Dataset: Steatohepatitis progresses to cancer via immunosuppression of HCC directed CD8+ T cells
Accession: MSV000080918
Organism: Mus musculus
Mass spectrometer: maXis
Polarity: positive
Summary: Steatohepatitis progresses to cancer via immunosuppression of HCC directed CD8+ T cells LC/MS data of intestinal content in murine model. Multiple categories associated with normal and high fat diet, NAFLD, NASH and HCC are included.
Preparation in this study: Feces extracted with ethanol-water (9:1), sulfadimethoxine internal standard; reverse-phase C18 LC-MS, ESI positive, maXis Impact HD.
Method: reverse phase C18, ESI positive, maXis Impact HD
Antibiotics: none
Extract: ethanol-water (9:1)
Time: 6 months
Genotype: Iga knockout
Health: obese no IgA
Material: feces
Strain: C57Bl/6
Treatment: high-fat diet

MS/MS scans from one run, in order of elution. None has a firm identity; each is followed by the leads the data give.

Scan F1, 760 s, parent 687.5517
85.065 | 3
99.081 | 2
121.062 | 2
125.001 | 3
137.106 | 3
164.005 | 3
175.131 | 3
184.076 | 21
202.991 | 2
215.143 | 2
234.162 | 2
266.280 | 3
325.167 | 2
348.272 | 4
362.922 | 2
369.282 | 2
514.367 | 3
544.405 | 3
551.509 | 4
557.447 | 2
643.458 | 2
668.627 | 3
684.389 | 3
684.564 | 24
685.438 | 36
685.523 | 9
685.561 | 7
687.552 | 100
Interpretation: By mass alone: 99.081 C6H11O+, 85.065 C5H9O+. Formula: undetermined. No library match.

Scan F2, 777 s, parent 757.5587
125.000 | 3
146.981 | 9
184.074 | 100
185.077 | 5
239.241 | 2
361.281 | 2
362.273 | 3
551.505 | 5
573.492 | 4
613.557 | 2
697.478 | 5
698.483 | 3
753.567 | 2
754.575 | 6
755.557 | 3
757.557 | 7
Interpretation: Likely the lipid PC 34:3 (C42H78NO8P, [M+H]+). The selected precursor is its M+1 isotope peak. Confidence 0.77.

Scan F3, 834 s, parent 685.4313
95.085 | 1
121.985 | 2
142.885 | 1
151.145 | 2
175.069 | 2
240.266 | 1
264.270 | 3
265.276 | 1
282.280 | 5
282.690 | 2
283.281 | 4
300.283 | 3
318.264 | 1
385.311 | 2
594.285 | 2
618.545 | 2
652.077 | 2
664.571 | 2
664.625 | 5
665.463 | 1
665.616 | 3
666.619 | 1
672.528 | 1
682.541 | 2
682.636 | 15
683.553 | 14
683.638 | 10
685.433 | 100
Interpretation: By mass alone: 95.085 C7H11+. Formula: undetermined. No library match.

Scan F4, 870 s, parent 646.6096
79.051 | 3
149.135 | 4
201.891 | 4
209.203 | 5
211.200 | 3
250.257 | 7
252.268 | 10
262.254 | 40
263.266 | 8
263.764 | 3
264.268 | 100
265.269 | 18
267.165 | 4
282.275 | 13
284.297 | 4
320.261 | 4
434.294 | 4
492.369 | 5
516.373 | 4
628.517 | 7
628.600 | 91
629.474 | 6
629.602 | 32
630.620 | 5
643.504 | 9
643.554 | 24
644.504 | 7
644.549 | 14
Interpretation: Formula candidates: C37H80N3O5+ 0.10. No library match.

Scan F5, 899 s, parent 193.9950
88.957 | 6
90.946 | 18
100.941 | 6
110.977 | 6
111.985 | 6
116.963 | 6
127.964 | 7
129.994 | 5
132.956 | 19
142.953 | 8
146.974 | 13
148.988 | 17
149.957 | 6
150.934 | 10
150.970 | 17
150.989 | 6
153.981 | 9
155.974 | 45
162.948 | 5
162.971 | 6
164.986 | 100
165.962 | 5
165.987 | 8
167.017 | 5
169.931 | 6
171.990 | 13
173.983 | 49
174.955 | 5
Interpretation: Likely inorganic or metal-containing ion. Confidence 0.65.

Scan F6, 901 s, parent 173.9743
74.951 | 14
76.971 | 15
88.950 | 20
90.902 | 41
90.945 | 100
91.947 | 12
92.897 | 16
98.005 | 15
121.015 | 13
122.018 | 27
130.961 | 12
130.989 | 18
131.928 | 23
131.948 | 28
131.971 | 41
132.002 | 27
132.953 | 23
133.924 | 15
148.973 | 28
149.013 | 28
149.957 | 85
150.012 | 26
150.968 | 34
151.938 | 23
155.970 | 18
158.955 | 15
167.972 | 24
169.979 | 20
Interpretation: Likely inorganic or metal-containing ion. Confidence 0.65.
